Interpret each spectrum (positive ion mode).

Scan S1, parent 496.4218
{"peakList": [[57.0709, 29, "C4H9+"], [71.0864, 27, "C5H11+"], [73.0655, 5, "C4H9O+"], [85.1017, 16, "C6H13+"], [87.8622, 4], [89.0603, 100], [133.0861, 43], [177.1121, 10], [212.1498, 4], [406.9314, 6], [429.9835, 5], [465.1287, 5], [469.7848, 5], [469.8652, 13], [469.9384, 16], [470.0018, 15], [481.2121, 6], [481.2890, 5], [483.4804, 5]]}
Annotation?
[M+NH4]+ of C26H54O7; a weak lead is 3,6,9,12,15,18-Hexaoxadotriacontan-1-ol, CCCCCCCCCCCCCCOCCOCCOCCOCCOCCOCCO or something close to it. Class: Organooxygen compounds. (p = 0.55). Observed at 79.4 min.
Ranked candidates for C26H54O7 [M+NH4]+: 3,6,9,12,15,18-Hexaoxadotriacontan-1-ol, CCCCCCCCCCCCCCOCCOCCOCCOCCOCCOCCO: 0.55; none of these: 0.45

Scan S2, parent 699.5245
{"peakList": [[51.9643, 3], [57.0709, 30, "C4H9+"], [63.0688, 3], [71.0864, 31, "C5H11+"], [73.0659, 8, "C4H9O+"], [79.9595, 3], [83.0863, 5, "C6H11+"], [85.1019, 19, "C6H13+"], [87.0448, 13, "C4H7O2+"], [89.0603, 100, "C4H9O2+"], [91.8779, 5], [94.0651, 3], [97.1019, 6, "C7H13+"], [117.0919, 6, "C6H13O2+"], [133.0859, 34, "C6H13O3+"], [177.1123, 6, "C8H17O4+"], [222.9075, 4], [262.0439, 5], [447.0222, 4], [463.1726, 4], [469.7995, 4], [469.9250, 5], [469.9807, 9], [470.0348, 8], [470.0866, 5]]}
Which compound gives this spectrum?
[M+H]+ of C36H74O12; a weak lead is CCCCCCCCCCCCCCOCCOCCOCCOCCOCCOCCOCCOCCOCCOCCOCCO or something close to it. (p = 0.52). Observed at 79.1 min.
Ranked candidates for C36H74O12 [M+H]+: CCCCCCCCCCCCCCOCCOCCOCCOCCOCCOCCOCCOCCOCCOCCOCCO: 0.52; CCCCCCCCCCCCOCCCCOCCOCCOCCOCCOCCOCCOCCOCCOCCOCCO: 0.04; none of these: 0.44

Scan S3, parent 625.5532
{"peakList": [[70.0660, 33, "C4H8N+"], [83.0861, 2], [97.1019, 2], [115.0868, 100, "C5H11N2O+"], [116.0708, 9, "C5H10NO2+"], [133.0972, 4], [141.0657, 2], [159.0764, 3], [333.2896, 3], [347.3059, 4], [351.3002, 8, "C21H39N2O2+"], [352.2851, 4, "C21H38NO3+"], [365.3158, 11, "C22H41N2O2+"], [366.3004, 5, "C22H40NO3+"], [369.3110, 5, "C21H41N2O3+"], [383.3262, 6, "C22H43N2O3+"]]}
Best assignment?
Ion C37H73N2O5+, likely [M+H]+ of C37H72N2O5; structure open. Class: Carboxylic acids and derivatives. (p = 0.99). Observed at 79.9 min.
Ranked candidates for C37H72N2O5 [M+H]+: Ornithine-containing lipid, CC(C)CCCCCCCCCCCC(=O)OC(CCCCCCCCCCCC(C)C)CC(=O)NC(CCCN)C(=O)O: 0.19; CCCCCCCCCCCCCCC(CC(=O)NC(CCCN)C(=O)O)OC(=O)CCCCCCCCCCCC(C)C (in silico): 0.05; none of these: 0.76

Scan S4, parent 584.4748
{"peakList": [[57.0708, 23, "C4H9+"], [67.0407, 2], [69.0705, 3], [71.0864, 25, "C5H11+"], [73.0656, 6, "C4H9O+"], [83.0865, 3], [85.1019, 19, "C6H13+"], [87.0446, 6, "C4H7O2+"], [89.0604, 100, "C4H9O2+"], [97.1016, 4, "C7H13+"], [99.1171, 3], [111.1172, 3], [113.1325, 3], [117.0915, 5, "C6H13O2+"], [133.0860, 49, "C6H13O3+"], [141.1631, 3], [177.1123, 9, "C8H17O4+"], [416.4043, 3]]}
What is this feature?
[M+NH4]+ of C30H62O9; a weak lead is CCCCCCCCCCCCCCOCCOCCOCCOCCOCCOCCOCCOCCO or something close to it. Class: Organooxygen compounds. (p = 0.61). Observed at 79.3 min.
Ranked candidates for C30H62O9 [M+NH4]+: CCCCCCCCCCCCCCOCCOCCOCCOCCOCCOCCOCCOCCO: 0.61; none of these: 0.39

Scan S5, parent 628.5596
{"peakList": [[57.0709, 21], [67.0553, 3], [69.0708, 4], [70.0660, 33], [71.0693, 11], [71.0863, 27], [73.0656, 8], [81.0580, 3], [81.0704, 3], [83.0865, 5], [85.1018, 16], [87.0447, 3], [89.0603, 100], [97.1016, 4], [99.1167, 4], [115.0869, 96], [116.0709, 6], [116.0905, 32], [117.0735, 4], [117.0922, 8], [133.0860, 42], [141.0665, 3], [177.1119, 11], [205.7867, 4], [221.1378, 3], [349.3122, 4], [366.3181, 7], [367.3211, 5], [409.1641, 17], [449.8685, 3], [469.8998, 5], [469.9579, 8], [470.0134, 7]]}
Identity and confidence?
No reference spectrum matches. No formula scored well. Observed at 79.2 min.

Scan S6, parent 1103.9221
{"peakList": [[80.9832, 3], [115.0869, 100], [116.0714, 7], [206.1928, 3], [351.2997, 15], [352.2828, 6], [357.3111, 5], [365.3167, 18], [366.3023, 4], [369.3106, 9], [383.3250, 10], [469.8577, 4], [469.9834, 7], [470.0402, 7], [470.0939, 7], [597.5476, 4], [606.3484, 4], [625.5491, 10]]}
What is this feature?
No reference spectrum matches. No formula scored well. Observed at 79.5 min.

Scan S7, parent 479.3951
{"peakList": [[55.0553, 3], [57.0709, 39, "C4H9+"], [69.0708, 7, "C5H9+"], [71.0864, 40, "C5H11+"], [73.0657, 6, "C4H9O+"], [83.0866, 6, "C6H11+"], [85.1018, 20, "C6H13+"], [87.0446, 3], [89.0603, 100], [95.0864, 4, "C7H11+"], [95.1336, 4], [97.1017, 8, "C7H13+"], [107.0496, 5, "C7H7O+"], [111.1177, 5, "C8H15+"], [117.0914, 3], [133.0861, 25], [177.1116, 6], [189.0914, 10], [217.1221, 4], [301.2903, 9], [317.7244, 4], [343.3010, 4], [401.3411, 7], [425.3415, 16], [443.3521, 54]]}
Annotation?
[M+H]+ of C26H54O7; a weak lead is 3,6,9,12,15,18-Hexaoxadotriacontan-1-ol, CCCCCCCCCCCCCCOCCOCCOCCOCCOCCOCCO or something close to it. (p = 0.64). Observed at 79.4 min.
Ranked candidates for C26H54O7 [M+H]+: 3,6,9,12,15,18-Hexaoxadotriacontan-1-ol, CCCCCCCCCCCCCCOCCOCCOCCOCCOCCOCCO: 0.64; none of these: 0.36

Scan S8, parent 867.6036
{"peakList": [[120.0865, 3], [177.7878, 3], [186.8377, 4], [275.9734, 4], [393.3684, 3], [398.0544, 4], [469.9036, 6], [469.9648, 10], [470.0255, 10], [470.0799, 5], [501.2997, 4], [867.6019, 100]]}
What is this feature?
Tentative composition C43H88NaO15+. This ion alone may not settle the call. Observed at 79.8 min.

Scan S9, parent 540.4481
{"peakList": [[57.0708, 25, "C4H9+"], [59.0501, 3], [69.0707, 3], [71.0863, 23, "C5H11+"], [73.0657, 4], [85.1019, 17, "C6H13+"], [87.0447, 3], [89.0603, 100], [97.1016, 5, "C7H13+"], [99.1174, 3], [113.1327, 3], [133.0860, 39], [151.1584, 3], [157.9434, 3], [177.1125, 6], [256.2639, 3]]}
Identity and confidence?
[M+NH4]+ of C28H58O8; a weak lead is CCCCCCCCCCCCCCOCCOCCOCCOCCOCCOCCOCCO or something close to it. (p = 0.61). Observed at 79.4 min.
Ranked candidates for C28H58O8 [M+NH4]+: CCCCCCCCCCCCCCOCCOCCOCCOCCOCCOCCOCCO: 0.61; none of these: 0.39

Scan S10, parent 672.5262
{"peakList": [[57.0708, 19, "C4H9+"], [67.0547, 2], [71.0864, 26, "C5H11+"], [73.0655, 8, "C4H9O+"], [83.0861, 5, "C6H11+"], [85.1020, 15, "C6H13+"], [87.0446, 7, "C4H7O2+"], [89.0603, 100, "C4H9O2+"], [91.8749, 3], [93.8704, 3], [97.1016, 2], [99.1174, 4], [108.0813, 2], [117.0914, 7, "C6H13O2+"], [131.0704, 3], [133.0861, 50, "C6H13O3+"], [177.1124, 10, "C8H17O4+"], [668.8386, 3]]}
Which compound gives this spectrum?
[M+NH4]+ of C34H70O11; a weak lead is CCCCCCCCCCCCCCOCCOCCOCCOCCOCCOCCOCCOCCOCCOCCO or something close to it. Class: Organooxygen compounds. (p = 0.60). Observed at 79.2 min.
Ranked candidates for C34H70O11 [M+NH4]+: CCCCCCCCCCCCCCOCCOCCOCCOCCOCCOCCOCCOCCOCCOCCO: 0.60; none of these: 0.40

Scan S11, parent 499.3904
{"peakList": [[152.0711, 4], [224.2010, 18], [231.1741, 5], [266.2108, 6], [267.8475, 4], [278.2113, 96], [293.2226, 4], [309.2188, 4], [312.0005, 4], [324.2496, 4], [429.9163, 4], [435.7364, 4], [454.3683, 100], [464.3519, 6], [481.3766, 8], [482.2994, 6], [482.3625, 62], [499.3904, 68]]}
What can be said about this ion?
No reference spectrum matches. Ranked ion formulas (unconfirmed): C31H51N2O3+ (75% of fragment height); C29H52N2NaO3+ (79% of fragment height). Assuming C31H51N2O3+: fragment formulas: 482.3625 C31H48NO3+, 464.3519 C31H46NO2+, 454.3683 C30H48NO2+, 293.2226 C17H29N2O2+, 278.2113 C17H28NO2+, 266.2108 C16H28NO2+, 231.1741 C16H23O+, 224.2010 C14H26NO+. Mass differences fit NH3 to 482.3625, CH3NO to 454.3683. Observed at 79.6 min.

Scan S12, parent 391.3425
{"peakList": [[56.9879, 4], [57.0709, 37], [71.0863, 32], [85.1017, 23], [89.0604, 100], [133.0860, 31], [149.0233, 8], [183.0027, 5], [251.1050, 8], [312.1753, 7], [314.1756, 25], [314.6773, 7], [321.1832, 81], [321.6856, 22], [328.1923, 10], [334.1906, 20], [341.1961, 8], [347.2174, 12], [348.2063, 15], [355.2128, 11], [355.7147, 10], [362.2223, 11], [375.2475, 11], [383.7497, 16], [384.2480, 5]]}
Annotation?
Ion C22H47O5+, likely [M+H]+ of C22H46O5; structure open. Observed at 79.5 min.

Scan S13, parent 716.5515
{"peakList": [[57.0709, 27, "C4H9+"], [70.9301, 5], [71.0864, 35, "C5H11+"], [73.0656, 11, "C4H9O+"], [83.0858, 6, "C6H11+"], [85.1017, 22, "C6H13+"], [87.0445, 8, "C4H7O2+"], [89.0603, 100, "C4H9O2+"], [89.9550, 6], [117.0915, 7, "C6H13O2+"], [133.0857, 36, "C6H13O3+"], [154.9000, 6], [177.1130, 9, "C8H17O4+"], [384.7633, 7]]}
Best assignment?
[M+NH4]+ of C36H74O12; a weak lead is CCCCCCCCCCCCCCOCCOCCOCCOCCOCCOCCOCCOCCOCCOCCOCCO or something close to it. Class: Organooxygen compounds. (p = 0.57). Observed at 79.1 min.
Ranked candidates for C36H74O12 [M+NH4]+: CCCCCCCCCCCCCCOCCOCCOCCOCCOCCOCCOCCOCCOCCOCCOCCO: 0.57; none of these: 0.43

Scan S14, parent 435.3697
{"peakList": [[57.0708, 27, "C4H9+"], [69.0707, 4], [71.0864, 30, "C5H11+"], [73.0655, 4, "C4H9O+"], [85.1018, 14, "C6H13+"], [89.0604, 100], [125.0688, 4], [133.0858, 30], [163.8169, 5]]}
Which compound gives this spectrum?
[M+H]+ of C24H50O6; a weak lead is CCCCCCCCCCCCCCOCCOCCOCCOCCOCCO or something close to it. Class: Organooxygen compounds. (p = 0.52). Observed at 79.5 min.
Ranked candidates for C24H50O6 [M+H]+: CCCCCCCCCCCCCCOCCOCCOCCOCCOCCO: 0.52; none of these: 0.48

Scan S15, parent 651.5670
{"peakList": [[70.0660, 33, "C4H8N+"], [81.0706, 2], [115.0869, 100, "C5H11N2O+"], [116.0709, 8, "C5H10NO2+"], [133.0969, 4, "C5H13N2O2+"], [159.0763, 3], [347.3062, 4, "C22H39N2O+"], [365.3150, 12], [366.2999, 6, "C22H40NO3+"], [377.3168, 4, "C23H41N2O2+"], [383.3262, 7, "C22H43N2O3+"], [395.3257, 2], [651.5655, 3, "C39H75N2O5+ (precursor)"]]}
Identity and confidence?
[M+H]+ of C39H74N2O5; a weak lead is CCCCCCCCC=CCCCCCCCCCCCC(=O)OC(CCCCC)CCCCCC(=O)NC(CCCN)C(=O)O or something close to it. Class: Carboxylic acids and derivatives. (p = 0.52). Observed at 79.1 min.

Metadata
Species: Streptomyces coelicolor
Instrument: Diones UltiMate 3000
Preparation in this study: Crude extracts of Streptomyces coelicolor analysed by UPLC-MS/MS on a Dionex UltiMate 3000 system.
Study: Streptomyces data August 2019
